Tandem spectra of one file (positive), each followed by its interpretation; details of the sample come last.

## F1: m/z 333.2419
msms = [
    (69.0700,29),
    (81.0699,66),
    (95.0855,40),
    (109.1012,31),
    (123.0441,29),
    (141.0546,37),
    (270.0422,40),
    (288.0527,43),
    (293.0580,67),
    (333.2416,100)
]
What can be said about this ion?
Ion C21H33O3+, likely [M+H]+ of C21H32O3; structure open. Estimated probability 0.93. tR 6.8 min.
Assigned peaks: 69.0700 C5H9+; 81.0699 C6H9+; 95.0855 C7H11+; 109.1012 C8H13+; 123.0441 C7H7O2+; 141.0546 C7H9O3+; 333.2416 C21H33O3+ (precursor)

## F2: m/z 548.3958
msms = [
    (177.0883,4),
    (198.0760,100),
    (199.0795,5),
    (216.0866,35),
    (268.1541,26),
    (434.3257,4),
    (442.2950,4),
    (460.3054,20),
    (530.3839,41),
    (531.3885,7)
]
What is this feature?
Ranked ion formulas (unconfirmed): C32H54NO6+ 0.80. If C32H54NO6+: peaks explained: 530.3839 C32H52NO5+, 460.3054 C27H42NO5+, 434.3257 C26H44NO4+, 268.1541 C14H22NO4+, 216.0866 C9H14NO5+, 198.0760 C9H12NO4+. tR 8.9 min.

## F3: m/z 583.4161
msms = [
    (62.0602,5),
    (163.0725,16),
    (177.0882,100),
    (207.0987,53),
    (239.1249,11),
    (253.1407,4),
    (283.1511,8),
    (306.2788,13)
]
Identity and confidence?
Small ions: 62.0602 C2H8NO+. tR 9.6 min.

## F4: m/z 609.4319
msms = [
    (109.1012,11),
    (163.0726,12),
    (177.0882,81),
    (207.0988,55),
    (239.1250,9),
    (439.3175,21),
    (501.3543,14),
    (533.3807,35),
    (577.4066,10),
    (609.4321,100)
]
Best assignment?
Losses from the precursor: CH4O to 577.4066. Small ions: 109.1012 C8H13+. tR 9.7 min.

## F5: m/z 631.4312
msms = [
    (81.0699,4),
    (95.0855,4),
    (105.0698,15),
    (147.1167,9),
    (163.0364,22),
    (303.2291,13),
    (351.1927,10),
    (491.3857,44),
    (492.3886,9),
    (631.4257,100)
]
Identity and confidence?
Small ions: 147.1167 C11H15+, 105.0698 C8H9+, 95.0855 C7H11+, 81.0699 C6H9+. tR 10.1 min.

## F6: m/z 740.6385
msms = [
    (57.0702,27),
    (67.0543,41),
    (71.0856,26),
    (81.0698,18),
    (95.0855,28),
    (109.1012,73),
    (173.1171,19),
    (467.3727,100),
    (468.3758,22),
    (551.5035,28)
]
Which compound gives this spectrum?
Ion formula probably C44H86NO7+. tR 11.9 min.
Assigned peaks: 57.0702 C4H9+; 67.0543 C5H7+; 71.0856 C5H11+; 81.0698 C6H9+; 95.0855 C7H11+; 109.1012 C8H13+; 173.1171 C9H17O3+; 467.3727 C28H51O5+; 551.5035 C35H67O4+

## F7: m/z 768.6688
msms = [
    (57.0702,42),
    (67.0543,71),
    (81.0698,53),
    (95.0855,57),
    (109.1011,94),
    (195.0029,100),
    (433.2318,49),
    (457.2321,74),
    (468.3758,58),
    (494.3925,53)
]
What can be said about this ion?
Small ions: 109.1011 C8H13+, 95.0855 C7H11+, 81.0698 C6H9+, 67.0543 C5H7+, 57.0702 C4H9+. tR 12.0 min.

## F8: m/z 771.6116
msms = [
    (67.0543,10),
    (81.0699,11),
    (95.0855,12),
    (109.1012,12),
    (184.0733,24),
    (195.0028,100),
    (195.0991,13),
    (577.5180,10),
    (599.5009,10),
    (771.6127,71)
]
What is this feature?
Ion formula probably C48H83O7+. This ion alone may not settle the call. tR 12.1 min.

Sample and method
Source: Alternaria
MS platform: Q Exactive
Material: fungal culture extract
Method: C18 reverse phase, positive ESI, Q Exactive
Extract: ethyl acetate
Time: 3 weeks
Project: Chemical and Genetic Fungal Diversity
